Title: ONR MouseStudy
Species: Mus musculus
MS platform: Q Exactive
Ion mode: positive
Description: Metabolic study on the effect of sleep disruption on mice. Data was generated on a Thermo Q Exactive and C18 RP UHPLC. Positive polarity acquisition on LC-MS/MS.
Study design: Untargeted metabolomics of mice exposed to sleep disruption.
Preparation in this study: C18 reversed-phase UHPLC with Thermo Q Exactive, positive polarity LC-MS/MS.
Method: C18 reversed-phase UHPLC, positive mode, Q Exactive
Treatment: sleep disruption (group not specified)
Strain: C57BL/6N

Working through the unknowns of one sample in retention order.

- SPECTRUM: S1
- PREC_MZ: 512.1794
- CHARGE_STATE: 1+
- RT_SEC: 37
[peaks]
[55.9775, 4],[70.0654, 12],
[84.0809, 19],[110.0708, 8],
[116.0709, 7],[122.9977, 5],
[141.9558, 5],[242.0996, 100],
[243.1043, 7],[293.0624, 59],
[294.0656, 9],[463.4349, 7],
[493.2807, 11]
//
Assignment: Small ions: 116.0709 C5H10NO2+, 110.0708 C5H8N3+, 84.0809 C5H10N+, 70.0654 C4H8N+. Often a marker: 84.0809 (lysine or pipecolate immonium); isomers are possible.

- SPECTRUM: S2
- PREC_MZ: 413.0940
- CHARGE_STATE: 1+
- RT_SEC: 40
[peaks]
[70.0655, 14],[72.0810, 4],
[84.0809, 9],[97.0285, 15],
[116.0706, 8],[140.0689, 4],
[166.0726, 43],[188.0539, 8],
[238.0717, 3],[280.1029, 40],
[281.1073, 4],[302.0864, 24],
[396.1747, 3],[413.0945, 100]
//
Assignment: Small ions: 116.0706 C5H10NO2+, 97.0285 C5H5O2+, 84.0809 C5H10N+, 72.0810 C4H10N+, 70.0655 C4H8N+. Often a marker: 84.0809 (lysine or pipecolate immonium), 70.0655 (proline immonium); isomers are possible.

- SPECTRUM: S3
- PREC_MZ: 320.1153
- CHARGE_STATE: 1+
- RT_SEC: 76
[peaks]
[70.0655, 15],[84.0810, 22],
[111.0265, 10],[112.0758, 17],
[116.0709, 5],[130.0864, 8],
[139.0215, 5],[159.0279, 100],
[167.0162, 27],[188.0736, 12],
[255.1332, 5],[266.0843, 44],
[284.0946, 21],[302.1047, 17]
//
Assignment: Losses from the precursor: H2O to 302.1047, 2 H2O to 284.0946, 3 H2O to 266.0843, C5H8O4 to 188.0736. Small ions: 130.0864 C6H12NO2+, 112.0758 C6H10NO+, 84.0810 C5H10N+, 70.0655 C4H8N+. Often a marker: 84.0810 (lysine or pipecolate immonium); isomers are possible.

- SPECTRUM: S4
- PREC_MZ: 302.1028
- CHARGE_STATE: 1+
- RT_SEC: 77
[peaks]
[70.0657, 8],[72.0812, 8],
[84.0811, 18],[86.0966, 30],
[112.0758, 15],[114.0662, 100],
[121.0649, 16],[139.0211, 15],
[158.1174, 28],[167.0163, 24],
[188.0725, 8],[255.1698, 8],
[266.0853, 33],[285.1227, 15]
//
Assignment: Best ion formula, uncertain: C17H12N5O+.

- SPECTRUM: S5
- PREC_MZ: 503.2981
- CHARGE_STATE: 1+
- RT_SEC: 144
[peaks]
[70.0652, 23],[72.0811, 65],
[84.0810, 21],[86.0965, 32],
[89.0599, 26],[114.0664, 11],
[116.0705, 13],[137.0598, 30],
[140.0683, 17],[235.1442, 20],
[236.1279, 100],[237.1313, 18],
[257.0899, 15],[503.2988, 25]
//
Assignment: Small ions: 116.0705 C5H10NO2+, 89.0599 C4H9O2+, 86.0965 C5H12N+, 84.0810 C5H10N+, 72.0811 C4H10N+, 70.0652 C4H8N+. Often a marker: 89.0599 (polyethylene glycol unit), 86.0965 (leucine or isoleucine immonium), 84.0810 (lysine or pipecolate immonium); isomers are possible.

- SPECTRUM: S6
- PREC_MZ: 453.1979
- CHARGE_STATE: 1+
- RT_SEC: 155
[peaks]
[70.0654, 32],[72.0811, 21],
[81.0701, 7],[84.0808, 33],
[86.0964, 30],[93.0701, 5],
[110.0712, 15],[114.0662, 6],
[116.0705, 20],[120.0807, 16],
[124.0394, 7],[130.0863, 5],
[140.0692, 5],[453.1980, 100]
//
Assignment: C23H30N2NaO6+; most likely C23H30N2O6 as [M+Na]+. No structure assigned. This ion alone may not settle the call. Confidence 0.77.
Fragment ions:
  m/z 453.1980 C23H30N2NaO6+ (precursor)
  m/z 140.0692 C5H11NNaO2+
  m/z 130.0863 C6H12NO2+
  m/z 124.0394 C6H6NO2+
  m/z 120.0807 C8H10N+
  m/z 116.0705 C5H10NO2+
  m/z 93.0701 C7H9+
  m/z 86.0964 C5H12N+
  m/z 84.0808 C5H10N+
  m/z 81.0701 C6H9+
  m/z 72.0811 C4H10N+
  m/z 70.0654 C4H8N+

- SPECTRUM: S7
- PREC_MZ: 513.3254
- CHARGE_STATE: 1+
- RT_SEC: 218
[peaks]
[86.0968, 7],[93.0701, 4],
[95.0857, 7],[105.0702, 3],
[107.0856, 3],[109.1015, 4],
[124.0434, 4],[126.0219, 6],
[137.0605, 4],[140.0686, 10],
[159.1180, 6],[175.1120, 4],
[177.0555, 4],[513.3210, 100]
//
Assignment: Small ions: 137.0605 C8H9O2+, 109.1015 C8H13+, 107.0856 C8H11+, 105.0702 C8H9+, 95.0857 C7H11+, 93.0701 C7H9+, 86.0968 C5H12N+. Often a marker: 86.0968 (leucine or isoleucine immonium); isomers are possible.

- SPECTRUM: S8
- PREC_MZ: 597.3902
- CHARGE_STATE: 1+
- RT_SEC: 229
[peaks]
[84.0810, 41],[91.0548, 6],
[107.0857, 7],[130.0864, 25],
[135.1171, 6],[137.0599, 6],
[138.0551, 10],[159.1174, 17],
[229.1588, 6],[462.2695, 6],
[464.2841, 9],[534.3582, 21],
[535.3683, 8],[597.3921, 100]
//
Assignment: Best ion formula, uncertain: C35H53N2O6+. Confidence 0.53.
Fragment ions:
  m/z 597.3921 C35H53N2O6+ (precursor)
  m/z 535.3683 C34H49NO4+•
  m/z 534.3582 C34H48NO4+ (CH5NO2 lost)
  m/z 464.2841 C32H36N2O+•
  m/z 229.1588 C16H21O+
  m/z 159.1174 C12H15+
  m/z 138.0551 C7H8NO2+
  m/z 137.0599 C8H9O2+
  m/z 135.1171 C10H15+
  m/z 130.0864 C6H12NO2+
  m/z 107.0857 C8H11+
  m/z 91.0548 C7H7+
  m/z 84.0810 C5H10N+

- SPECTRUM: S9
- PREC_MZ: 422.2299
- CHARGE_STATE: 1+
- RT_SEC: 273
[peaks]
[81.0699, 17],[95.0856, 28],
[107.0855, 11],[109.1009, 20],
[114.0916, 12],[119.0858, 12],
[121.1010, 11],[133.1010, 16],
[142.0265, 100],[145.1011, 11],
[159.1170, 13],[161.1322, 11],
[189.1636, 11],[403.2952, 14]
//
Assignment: Tentative formulas, best first: C19H37NO7P+ (95% of fragment height); C26H32NO4+ (95% of fragment height). If right, neutral C19H36NO7P, [M+H]+. If C19H37NO7P+: fragment formulas: 189.1636 C14H21+, 161.1322 C12H17+, 159.1170 C12H15+, 145.1011 C11H13+, 142.0265 C2H9NO4P+, 133.1010 C10H13+, 119.0858 C9H11+, 114.0916 C6H12NO+, 109.1009 C8H13+, 107.0855 C8H11+, 95.0856 C7H11+, 81.0699 C6H9+.
